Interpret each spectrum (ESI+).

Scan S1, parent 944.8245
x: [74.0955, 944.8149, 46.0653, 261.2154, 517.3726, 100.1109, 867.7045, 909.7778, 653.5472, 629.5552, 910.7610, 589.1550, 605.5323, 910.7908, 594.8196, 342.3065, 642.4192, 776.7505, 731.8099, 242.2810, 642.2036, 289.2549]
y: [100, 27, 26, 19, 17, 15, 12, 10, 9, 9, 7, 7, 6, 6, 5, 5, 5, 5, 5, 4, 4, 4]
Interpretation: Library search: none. No confident formula. Small ions: 74.0955 C4H12N+, 46.0653 C2H8N+.

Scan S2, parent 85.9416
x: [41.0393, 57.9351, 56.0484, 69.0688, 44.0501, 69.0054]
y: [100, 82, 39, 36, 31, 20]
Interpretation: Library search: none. No confident formula.

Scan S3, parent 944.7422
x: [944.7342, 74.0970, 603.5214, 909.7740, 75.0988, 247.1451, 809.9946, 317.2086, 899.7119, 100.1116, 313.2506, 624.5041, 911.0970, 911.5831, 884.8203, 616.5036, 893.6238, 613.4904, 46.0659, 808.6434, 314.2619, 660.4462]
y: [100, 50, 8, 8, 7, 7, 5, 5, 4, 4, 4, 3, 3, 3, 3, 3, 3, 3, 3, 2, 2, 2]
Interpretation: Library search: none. No confident formula. Small ions: 100.1116 C6H14N+, 74.0970 C4H12N+, 46.0659 C2H8N+.

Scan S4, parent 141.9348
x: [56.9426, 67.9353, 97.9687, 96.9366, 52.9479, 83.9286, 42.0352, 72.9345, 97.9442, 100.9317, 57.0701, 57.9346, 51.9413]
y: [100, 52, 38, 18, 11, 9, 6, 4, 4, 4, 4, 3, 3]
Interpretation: Likely inorganic or metal-containing ion.

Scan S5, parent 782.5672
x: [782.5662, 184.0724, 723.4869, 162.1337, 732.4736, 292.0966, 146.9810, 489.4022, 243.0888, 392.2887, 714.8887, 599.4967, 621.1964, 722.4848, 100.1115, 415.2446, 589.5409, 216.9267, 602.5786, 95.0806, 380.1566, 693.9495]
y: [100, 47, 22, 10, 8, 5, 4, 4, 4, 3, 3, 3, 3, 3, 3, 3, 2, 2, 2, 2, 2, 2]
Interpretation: C44H81NO8P+; most likely C44H80NO8P as [M+H]+. No structure assigned. Likely class: Glycerophospholipids.

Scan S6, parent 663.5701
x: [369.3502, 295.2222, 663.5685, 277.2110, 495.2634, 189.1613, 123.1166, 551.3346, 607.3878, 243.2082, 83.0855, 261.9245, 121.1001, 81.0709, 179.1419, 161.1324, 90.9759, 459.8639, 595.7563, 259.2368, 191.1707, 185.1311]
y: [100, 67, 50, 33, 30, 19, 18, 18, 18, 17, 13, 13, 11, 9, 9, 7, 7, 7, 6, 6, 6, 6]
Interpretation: Probably CE 18:3;O, C45H74O3, as [M+H]+.

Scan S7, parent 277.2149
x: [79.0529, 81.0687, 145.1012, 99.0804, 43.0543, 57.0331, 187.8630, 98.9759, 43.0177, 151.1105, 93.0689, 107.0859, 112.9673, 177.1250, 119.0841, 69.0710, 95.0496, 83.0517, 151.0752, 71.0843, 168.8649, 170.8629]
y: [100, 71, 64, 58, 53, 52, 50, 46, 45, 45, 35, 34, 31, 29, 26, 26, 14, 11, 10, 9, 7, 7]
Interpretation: Ion formula probably C18H29O2+. May be an in-source fragment.

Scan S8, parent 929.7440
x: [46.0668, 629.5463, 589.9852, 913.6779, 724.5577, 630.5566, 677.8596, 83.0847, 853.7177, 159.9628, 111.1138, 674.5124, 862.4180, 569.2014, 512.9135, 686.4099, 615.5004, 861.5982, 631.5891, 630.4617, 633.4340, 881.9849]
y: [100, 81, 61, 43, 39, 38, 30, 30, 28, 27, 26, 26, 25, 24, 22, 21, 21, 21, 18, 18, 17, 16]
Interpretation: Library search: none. No confident formula. Small ions: 83.0847 C6H11+.

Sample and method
Organism or sample type: Homo sapiens
Acquired on: 6545 Q-TOF LC/MS
Data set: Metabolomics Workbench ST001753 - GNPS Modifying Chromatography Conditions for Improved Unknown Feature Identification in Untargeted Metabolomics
